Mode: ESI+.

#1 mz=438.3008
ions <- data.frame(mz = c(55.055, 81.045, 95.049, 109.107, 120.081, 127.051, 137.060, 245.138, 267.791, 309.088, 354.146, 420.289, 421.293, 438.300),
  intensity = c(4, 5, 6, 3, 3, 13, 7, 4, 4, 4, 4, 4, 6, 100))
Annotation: Small ions: 137.060 C8H9O2+, 127.051 C5H7N2O2+, 120.081 C8H10N+, 95.049 C6H7O+, 81.045 C4H5N2+, 55.055 C4H7+. Commonly read as 120.081 (phenylalanine immonium), though other structures fit. Observed at 3.6 min.

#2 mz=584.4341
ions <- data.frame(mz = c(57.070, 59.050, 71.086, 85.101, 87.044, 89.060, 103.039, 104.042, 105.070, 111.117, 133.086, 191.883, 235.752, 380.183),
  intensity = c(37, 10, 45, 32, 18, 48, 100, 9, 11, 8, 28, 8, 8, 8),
  ann = c("C4H9+", "C3H7O+", "C5H11+", "C6H13+", "C4H7O2+", "C4H9O2+", "C4H7O3+", NA, "C8H9+", "C8H15+", "C6H13O3+", NA, NA, NA))
Annotation: Tentatively CCCCCCCCCCCCCOCCOCCOCCOCCOCCOCCOCCOCC(=O)O or a related isomer (C29H58O10, [M+NH4]+). Estimated probability 0.50. Observed at 6.0 min.
Chance of each structure for C29H58O10 [M+NH4]+: CCCCCCCCCCCCCOCCOCCOCCOCCOCCOCCOCCOCC(=O)O (0.41) | CCCCCCCCCCCCOCCOCCOCCOCCOCCOCCOCCOCC(=O)OC (0.05) | CCCCCCCCCOCCOCCOCCOCCOCCOCCOCCOCC(=O)OC(C)(C)C (in silico) (0.04) | something else (0.50)

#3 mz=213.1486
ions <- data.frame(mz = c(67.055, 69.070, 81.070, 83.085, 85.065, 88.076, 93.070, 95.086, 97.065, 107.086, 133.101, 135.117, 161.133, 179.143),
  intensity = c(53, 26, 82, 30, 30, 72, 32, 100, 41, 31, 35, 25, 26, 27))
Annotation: Small ions: 161.133 C12H17+, 135.117 C10H15+, 107.086 C8H11+, 97.065 C6H9O+, 95.086 C7H11+, 93.070 C7H9+, 85.065 C5H9O+, 83.085 C6H11+, 81.070 C6H9+, 69.070 C5H9+, 67.055 C5H7+. Observed at 3.9 min.

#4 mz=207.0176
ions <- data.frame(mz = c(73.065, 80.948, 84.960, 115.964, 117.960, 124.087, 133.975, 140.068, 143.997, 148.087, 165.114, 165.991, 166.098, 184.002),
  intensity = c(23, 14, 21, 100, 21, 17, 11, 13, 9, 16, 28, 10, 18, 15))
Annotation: Reads as inorganic or metal-containing ion. A better scan would help confirm this. Estimated probability 0.78. Observed at 6.8 min.

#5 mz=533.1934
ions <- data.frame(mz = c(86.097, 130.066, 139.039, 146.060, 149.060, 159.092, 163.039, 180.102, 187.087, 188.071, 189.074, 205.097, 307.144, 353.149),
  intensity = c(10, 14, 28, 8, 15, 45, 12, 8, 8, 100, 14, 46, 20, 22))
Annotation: Small ions: 159.092 C10H11N2+, 139.039 C7H7O3+, 130.066 C9H8N+, 86.097 C5H12N+. Commonly read as 159.092 (tryptophan immonium), though other structures fit. Observed at 3.5 min.

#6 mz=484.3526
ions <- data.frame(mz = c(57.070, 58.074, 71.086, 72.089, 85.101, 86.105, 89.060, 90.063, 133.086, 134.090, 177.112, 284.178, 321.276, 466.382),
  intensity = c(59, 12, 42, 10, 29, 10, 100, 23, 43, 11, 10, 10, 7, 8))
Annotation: Small ions: 133.086 C6H13O3+, 89.060 C4H9O2+, 85.101 C6H13+, 71.086 C5H11+, 57.070 C4H9+. Commonly read as 133.086 (polyethylene glycol unit), 89.060 (polyethylene glycol unit), though other structures fit. Observed at 6.1 min.

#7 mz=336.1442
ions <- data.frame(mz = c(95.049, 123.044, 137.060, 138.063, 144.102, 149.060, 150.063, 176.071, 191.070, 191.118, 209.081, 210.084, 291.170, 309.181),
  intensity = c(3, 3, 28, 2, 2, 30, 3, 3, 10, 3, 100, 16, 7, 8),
  ann = c(NA, NA, "C8H9O2+", NA, NA, "C9H9O2+", NA, NA, "C11H11O3+", NA, "C11H13O4+", NA, NA, NA))
Annotation: Tentative composition C17H22NO6+. A better scan would help confirm this. Estimated probability 0.74. Observed at 3.1 min.

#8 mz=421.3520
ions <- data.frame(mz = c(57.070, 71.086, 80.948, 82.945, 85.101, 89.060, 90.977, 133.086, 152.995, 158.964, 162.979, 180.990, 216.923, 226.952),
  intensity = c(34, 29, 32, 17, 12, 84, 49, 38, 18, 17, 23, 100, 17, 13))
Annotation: Likely formula C23H48O6 ([M+H]+, ion C23H49O6+). Much of the strong signal is not assigned to this ion. Observed at 6.2 min.

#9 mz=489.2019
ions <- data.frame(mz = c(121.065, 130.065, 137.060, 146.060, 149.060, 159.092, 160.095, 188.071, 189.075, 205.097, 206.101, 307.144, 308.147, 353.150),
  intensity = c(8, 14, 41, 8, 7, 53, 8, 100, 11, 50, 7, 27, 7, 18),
  ann = c("C8H9O+", "C9H8N+", "C8H9O2+", "C9H8NO+", "C9H9O2+", "C10H11N2+", NA, "C11H10NO2+", NA, "C11H13N2O2+", NA, "C19H19N2O2+", NA, "C20H21N2O4+"))
Annotation: Likely formula C28H28N2O6 ([M+H]+, ion C28H29N2O6+). Estimated probability 0.83. Observed at 3.8 min.
Chance of each structure for C28H28N2O6 [M+H]+: EiM07-17257, Cc1c(OC(C)C(=O)NC(Cc2c[nH]c3ccccc23)C(=O)O)ccc2c3c(c(=O)oc12)CCCC3 (0.43) | something else (0.57)

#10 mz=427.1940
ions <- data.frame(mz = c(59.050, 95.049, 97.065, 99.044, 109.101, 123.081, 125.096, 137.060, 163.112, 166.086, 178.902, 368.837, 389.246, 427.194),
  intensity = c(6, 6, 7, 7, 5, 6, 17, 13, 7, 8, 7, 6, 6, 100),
  ann = c("C3H7O+", "C6H7O+", "C6H9O+", "C5H7O2+", "C8H13+", "C8H11O+", "C8H13O+", "C8H9O2+", "C11H15O+", NA, NA, NA, NA, "C19H32NaO9+ precursor"))
Annotation: Tentative composition C19H32NaO9+. Observed at 3.6 min.

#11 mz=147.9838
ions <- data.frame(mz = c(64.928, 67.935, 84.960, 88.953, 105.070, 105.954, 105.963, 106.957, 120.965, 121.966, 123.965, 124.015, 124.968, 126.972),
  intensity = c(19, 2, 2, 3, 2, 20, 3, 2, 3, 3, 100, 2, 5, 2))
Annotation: Reads as inorganic or metal-containing ion. Estimated probability 0.80. Observed at 8.4 min.

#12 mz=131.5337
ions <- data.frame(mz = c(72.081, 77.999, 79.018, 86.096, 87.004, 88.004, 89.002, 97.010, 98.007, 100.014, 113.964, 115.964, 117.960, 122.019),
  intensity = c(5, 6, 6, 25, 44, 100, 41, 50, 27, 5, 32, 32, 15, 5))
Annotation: No annotation. Observed at 5.6 min.

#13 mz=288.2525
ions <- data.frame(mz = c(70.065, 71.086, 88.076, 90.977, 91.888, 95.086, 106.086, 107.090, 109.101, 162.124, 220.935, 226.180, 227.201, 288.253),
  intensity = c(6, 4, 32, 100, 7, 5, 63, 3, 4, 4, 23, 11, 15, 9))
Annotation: [M+H]+ of C16H33NO3: Lauryl diethanolamide, CCCCCCCCCCCC(=O)N(CCO)CCO, or an isomer much like it. Much of the strong signal is not assigned to this ion. Observed at 4.8 min.

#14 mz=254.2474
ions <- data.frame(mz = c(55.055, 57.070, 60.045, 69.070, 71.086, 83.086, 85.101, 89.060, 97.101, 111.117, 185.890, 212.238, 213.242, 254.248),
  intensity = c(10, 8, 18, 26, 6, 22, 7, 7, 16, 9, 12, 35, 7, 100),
  ann = c("C4H7+", "C4H9+", "C2H6NO+", "C5H9+", "C5H11+", "C6H11+", "C6H13+", NA, "C7H13+", "C8H15+", NA, "C14H30N+ (loss of C2H2O)", NA, "C16H32NO+ precursor"))
Annotation: Likely formula C16H31NO ([M+H]+, ion C16H32NO+). Estimated probability 0.79. Observed at 8.3 min.

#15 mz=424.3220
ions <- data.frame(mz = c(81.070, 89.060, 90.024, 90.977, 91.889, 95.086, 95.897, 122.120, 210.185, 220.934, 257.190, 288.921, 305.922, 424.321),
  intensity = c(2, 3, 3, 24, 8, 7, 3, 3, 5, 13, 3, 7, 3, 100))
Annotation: Small ions: 95.086 C7H11+, 89.060 C4H9O2+, 81.070 C6H9+. Observed at 4.2 min.

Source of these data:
Sample origin: Homo sapiens
Mass spectrometer: Q Exactive
Material: stool
Method: positive mode, Q Exactive
Clinical group: schizophrenia
Title: Schizophrenia and aging study
Repository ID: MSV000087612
